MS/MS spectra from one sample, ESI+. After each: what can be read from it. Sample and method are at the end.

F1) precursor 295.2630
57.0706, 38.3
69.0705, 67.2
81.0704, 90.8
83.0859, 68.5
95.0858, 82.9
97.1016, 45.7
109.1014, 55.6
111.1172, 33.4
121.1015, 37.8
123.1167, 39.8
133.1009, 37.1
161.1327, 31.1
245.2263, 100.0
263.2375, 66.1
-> Neutral losses: CH4O to 263.2375. A weak lead: FA 18:1;O methyl ester, C19H36O3, [M+H-H2O]+. Observed at 447 s.

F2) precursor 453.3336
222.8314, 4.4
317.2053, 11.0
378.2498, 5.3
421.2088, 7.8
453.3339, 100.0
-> Composition C28H46NaO3+; not identified further. Another ion of the same compound would help confirm this. Observed at 448 s.

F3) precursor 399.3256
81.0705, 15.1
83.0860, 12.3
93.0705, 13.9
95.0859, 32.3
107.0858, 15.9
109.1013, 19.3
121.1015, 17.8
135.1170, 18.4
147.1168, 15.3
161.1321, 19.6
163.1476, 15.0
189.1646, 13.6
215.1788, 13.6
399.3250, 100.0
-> Main product ions: 161.1321 C12H17+, 135.1170 C10H15+, 109.1013 C8H13+, 95.0859 C7H11+. Ion C27H43O2+, likely [M+H-2H2O]+ of C27H46O4; structure open. Likely class: Steroids and steroid derivatives. Observed at 449 s.
Candidates, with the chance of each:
- 3beta,7beta-Dihydroxy-5beta-cholestan-26-oic acid, CC(CCCC(C)C1CCC2C3C(O)CC4CC(O)CCC4(C)C3CCC12C)C(=O)O as [M+H-2H2O]+ 0.20
- 3-hydroxy-5-cholestenoic acid, CC(CCCC(C)C1CCC2C3CC=C4CC(O)CCC4(C)C3CCC12C)C(=O)O as [M+H-H2O]+ 0.20
- not listed 0.60

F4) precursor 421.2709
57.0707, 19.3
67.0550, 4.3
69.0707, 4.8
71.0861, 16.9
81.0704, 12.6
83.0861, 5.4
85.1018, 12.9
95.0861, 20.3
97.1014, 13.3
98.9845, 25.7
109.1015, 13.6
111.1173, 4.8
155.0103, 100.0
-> Main product ions: 155.0103 C3H8O5P+, 98.9845 H4O4P+, 95.0861 C7H11+, 57.0707 C4H9+. Ion formula probably C21H42O6P+. Likely class: Glycerophospholipids. Observed at 450 s.
Candidates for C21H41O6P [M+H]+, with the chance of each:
- CPA(18:0/0:0), CCCCCCCCCCCCCCCCCC(=O)OCC1COP(=O)(O)O1 0.41
- not listed 0.59

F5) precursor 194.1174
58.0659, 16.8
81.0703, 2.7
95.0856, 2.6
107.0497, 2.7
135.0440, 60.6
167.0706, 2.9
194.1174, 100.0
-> Neutral losses: C3H9N to 135.0440. [M]+ of C11H16NO2; best candidate, uncertain: (4-carboxyphenyl)methyl-trimethylazanium, C[N+](C)(C)Cc1ccc(C(=O)O)cc1. Observed at 451 s.
Candidates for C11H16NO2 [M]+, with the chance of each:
- (4-carboxyphenyl)methyl-trimethylazanium, C[N+](C)(C)Cc1ccc(C(=O)O)cc1 0.56
- (3-carboxyphenyl)methyl-trimethylazanium, C[N+](C)(C)Cc1cccc(C(=O)O)c1 0.06
- not listed 0.38

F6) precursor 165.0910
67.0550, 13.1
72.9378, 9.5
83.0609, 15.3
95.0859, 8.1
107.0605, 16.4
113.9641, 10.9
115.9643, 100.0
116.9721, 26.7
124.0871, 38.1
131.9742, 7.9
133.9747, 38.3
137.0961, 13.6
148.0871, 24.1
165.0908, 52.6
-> Neutral losses: CO to 137.0961. Ion formula probably C10H13O2+. Much of the strong signal is not assigned to this ion. Observed at 452 s.

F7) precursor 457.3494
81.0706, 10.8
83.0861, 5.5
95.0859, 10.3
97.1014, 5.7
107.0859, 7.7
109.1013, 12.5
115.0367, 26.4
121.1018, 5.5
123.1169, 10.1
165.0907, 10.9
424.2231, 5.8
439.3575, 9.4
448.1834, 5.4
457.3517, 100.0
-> Ion C24H50NaO6+, likely [M+Na]+ of C24H50O6; structure open. Another ion of the same compound would help confirm this. Observed at 453 s.

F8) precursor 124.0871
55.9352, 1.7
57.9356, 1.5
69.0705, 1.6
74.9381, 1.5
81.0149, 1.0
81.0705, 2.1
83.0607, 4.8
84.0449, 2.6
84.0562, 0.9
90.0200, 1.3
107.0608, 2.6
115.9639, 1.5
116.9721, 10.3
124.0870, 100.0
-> Neutral losses: NH3 to 107.0608. Peaks explained: 107.0608 C6H7N2+, 83.0607 C4H7N2+. Composition C6H10N3+; not identified further. Observed at 453 s.

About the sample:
Organism: Rattus norvegicus
MS platform: Q Exactive
Treatment: prebiotic diet (GOS and polydextrose)
Strain: Sprague Dawley
Material: feces
Time: time point 3
Extract: methanol-water methanol-water (1:1)
Latitude and longitude as deposited: 42.06 N, 87.67 W
Sleep: ad libitum
Method: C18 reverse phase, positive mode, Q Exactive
Study: ONR Primary - Stool and Plasma
